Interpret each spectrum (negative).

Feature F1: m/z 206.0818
58.0285: 40
70.0286: 15
72.0078: 8
91.0541: 9
135.0444: 2
147.0443: 41
148.0478: 3
162.0917: 1
164.0709: 100 (C9H10NO2- (loss of C2H2O))
165.0745: 7
177.0186: 1
192.0060: 5
192.0420: 2
206.0818: 28 (C11H12NO3- precursor)
Call: Best ion formula, uncertain: C11H12NO3-. This spectrum alone may not be enough to confirm it. Collision energy 27.5.

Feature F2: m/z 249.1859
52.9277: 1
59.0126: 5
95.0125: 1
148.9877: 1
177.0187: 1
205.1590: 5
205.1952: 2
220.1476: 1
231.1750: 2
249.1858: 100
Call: Ion formula C16H25O2-; adduct and structure open. Collision energy 27.5.

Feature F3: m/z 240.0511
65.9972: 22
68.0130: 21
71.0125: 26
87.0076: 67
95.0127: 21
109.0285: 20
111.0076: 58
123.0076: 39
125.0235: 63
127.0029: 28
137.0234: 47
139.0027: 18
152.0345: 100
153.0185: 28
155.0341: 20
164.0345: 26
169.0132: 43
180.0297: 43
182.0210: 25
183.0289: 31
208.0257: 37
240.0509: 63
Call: Losses from the precursor: CH4O to 208.0257, C2H4O2 to 180.0297, C5H7NO3 to 111.0076. Collision energy 27.5.

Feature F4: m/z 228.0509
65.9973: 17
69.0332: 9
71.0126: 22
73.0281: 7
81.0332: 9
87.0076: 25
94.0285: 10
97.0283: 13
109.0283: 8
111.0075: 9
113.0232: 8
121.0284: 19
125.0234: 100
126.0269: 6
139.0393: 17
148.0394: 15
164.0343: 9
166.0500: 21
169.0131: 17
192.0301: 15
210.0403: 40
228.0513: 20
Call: Losses from the precursor: H2O to 210.0403, 2 H2O to 192.0301, C6H10O5 to 65.9973. Collision energy 27.5.

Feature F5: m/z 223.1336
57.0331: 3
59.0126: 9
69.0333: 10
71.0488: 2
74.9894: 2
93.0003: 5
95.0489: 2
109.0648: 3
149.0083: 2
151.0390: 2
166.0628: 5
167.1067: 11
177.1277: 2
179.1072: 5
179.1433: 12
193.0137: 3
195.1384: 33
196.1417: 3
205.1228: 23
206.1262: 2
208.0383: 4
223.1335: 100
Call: Losses from the precursor: H2O to 205.1228, CO to 195.1384, CO2 to 179.1433. Collision energy 27.5.

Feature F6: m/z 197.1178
59.0126: 2
65.0019: 1
65.0131: 1
69.0333: 3
80.9969: 1
83.0490: 2
95.0130: 1 (C5H3O2- (loss of C6H14O))
109.0285: 1
121.0282: 1
123.0077: 4
123.0806: 1
125.0238: 1 (C6H5O3- (loss of C5H12))
141.0913: 1 (C8H13O2- (loss of C3H4O))
151.1114: 1
153.0914: 2 (C9H13O2- (loss of C2H4O))
153.1275: 6
166.9979: 2
169.1227: 21 (C10H17O2- (loss of CO))
170.1261: 2
179.1075: 2 (C11H15O2- (loss of H2O))
182.0219: 4
197.1177: 100 (C11H17O3- precursor)
Call: Best ion formula, uncertain: C11H17O3-. This spectrum alone may not be enough to confirm it. Collision energy 27.5.

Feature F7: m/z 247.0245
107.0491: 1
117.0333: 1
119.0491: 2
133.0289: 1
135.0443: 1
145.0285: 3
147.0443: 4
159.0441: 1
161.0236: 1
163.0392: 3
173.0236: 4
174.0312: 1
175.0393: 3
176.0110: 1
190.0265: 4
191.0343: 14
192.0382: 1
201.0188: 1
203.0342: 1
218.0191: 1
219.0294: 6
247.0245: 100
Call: Losses from the precursor: CO to 219.0294, C2H2O3 to 173.0236. Collision energy 27.5.

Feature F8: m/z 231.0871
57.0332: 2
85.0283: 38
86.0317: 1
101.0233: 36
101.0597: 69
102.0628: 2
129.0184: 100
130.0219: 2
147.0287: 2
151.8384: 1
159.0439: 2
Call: Best ion formula, uncertain: C10H15O6-. Collision energy 27.5.

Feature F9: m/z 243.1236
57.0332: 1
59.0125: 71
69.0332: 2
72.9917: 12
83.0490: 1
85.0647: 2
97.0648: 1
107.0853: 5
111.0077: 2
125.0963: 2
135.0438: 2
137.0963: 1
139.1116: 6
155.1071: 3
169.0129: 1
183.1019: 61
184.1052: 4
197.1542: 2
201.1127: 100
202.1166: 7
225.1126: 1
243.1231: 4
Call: Losses from the precursor: C2H2O to 201.1127, C2H4O2 to 183.1019. Collision energy 27.5.

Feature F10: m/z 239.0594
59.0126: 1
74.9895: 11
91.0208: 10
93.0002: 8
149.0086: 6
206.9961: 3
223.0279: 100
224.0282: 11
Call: Candidate ion formulas, none certain: C8H15O6S- 0.17. Collision energy 27.5.

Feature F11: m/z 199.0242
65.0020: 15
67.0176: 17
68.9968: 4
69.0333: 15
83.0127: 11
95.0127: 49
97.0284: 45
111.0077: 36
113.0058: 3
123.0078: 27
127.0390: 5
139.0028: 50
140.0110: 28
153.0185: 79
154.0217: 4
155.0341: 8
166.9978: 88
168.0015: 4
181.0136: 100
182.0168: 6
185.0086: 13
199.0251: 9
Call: Ion formula C8H7O6-; adduct and structure open. Collision energy 27.5.

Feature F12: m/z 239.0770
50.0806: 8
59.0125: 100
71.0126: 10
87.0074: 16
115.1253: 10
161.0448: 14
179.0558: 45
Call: Best ion formula, uncertain: C8H15O8-. This spectrum alone may not be enough to confirm it. Collision energy 27.5.

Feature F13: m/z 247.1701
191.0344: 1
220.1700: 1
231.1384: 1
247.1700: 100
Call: C16H23O2-; most likely C16H24O2 as [M-H]-. No structure assigned. Collision energy 27.5.

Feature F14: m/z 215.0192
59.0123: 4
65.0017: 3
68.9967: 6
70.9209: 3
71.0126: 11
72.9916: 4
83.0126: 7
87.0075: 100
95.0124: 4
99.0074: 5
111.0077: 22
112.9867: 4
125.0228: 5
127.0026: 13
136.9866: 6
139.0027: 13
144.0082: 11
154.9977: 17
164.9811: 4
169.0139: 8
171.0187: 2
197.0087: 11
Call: Losses from the precursor: H2O to 197.0087, C2H4O2 to 154.9977. Collision energy 27.5.

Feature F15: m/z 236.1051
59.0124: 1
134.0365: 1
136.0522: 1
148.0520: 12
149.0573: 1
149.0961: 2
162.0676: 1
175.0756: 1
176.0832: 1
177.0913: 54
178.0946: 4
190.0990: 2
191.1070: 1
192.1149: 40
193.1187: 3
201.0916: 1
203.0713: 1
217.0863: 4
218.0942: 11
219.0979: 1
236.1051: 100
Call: Losses from the precursor: H2O to 218.0942, CO2 to 192.1149. Collision energy 27.5.

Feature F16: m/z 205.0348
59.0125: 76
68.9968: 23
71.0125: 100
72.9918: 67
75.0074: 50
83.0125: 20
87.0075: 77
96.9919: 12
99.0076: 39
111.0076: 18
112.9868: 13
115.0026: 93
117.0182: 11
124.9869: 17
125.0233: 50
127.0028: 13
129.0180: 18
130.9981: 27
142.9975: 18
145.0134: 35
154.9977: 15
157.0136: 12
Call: Best ion formula, uncertain: C7H9O7-. This spectrum alone may not be enough to confirm it. Collision energy 27.5.

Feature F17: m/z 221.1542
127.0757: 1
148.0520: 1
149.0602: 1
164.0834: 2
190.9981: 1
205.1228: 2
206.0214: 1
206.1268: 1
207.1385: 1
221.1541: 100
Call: Best ion formula, uncertain: C14H21O2-. This spectrum alone may not be enough to confirm it. Collision energy 27.5.

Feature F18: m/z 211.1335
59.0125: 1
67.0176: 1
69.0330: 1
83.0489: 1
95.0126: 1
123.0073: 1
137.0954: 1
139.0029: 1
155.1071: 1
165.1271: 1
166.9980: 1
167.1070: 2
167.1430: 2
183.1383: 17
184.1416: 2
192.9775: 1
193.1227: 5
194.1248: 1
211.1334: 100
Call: Losses from the precursor: H2O to 193.1227, CO to 183.1383, CO2 to 167.1430. Collision energy 27.5.

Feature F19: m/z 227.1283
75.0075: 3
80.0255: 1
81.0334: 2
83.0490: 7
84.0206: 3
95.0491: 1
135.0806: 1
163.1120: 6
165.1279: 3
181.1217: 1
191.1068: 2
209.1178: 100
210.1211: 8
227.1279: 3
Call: Losses from the precursor: H2O to 209.1178. Candidate ion formulas, none certain: C12H19O4- 0.93. Top candidate: [M-H]- of C12H20O4. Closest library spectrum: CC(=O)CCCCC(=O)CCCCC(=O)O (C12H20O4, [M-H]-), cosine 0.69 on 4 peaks; too weak to name it. Collision energy 27.5.

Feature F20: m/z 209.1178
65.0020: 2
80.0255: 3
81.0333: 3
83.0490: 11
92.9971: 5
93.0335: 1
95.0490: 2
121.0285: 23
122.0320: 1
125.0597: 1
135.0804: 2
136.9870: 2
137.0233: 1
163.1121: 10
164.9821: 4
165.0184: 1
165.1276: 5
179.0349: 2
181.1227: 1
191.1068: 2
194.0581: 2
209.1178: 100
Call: Losses from the precursor: H2O to 191.1068, CO2 to 165.1276, CH2O2 to 163.1121. Collision energy 27.5.

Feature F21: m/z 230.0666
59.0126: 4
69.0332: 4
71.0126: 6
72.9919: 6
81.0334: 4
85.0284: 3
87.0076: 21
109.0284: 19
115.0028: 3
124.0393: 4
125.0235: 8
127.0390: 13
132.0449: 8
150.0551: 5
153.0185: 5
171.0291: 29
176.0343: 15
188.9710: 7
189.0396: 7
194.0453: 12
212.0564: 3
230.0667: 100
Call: Losses from the precursor: H2O to 212.0564, 2 H2O to 194.0453, 3 H2O to 176.0343. Collision energy 27.5.

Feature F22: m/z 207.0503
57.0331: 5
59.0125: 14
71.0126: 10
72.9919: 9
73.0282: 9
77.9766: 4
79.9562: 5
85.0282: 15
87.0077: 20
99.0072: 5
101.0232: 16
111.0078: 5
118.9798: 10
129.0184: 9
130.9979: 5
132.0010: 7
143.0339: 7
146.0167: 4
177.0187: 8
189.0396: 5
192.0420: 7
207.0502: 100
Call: Losses from the precursor: H2O to 189.0396, CH2O2 + H2O to 143.0339. Collision energy 27.5.

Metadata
Species named by the depositors: Triadica sebifera
Mass spectrometer: Q Exactive
Dataset: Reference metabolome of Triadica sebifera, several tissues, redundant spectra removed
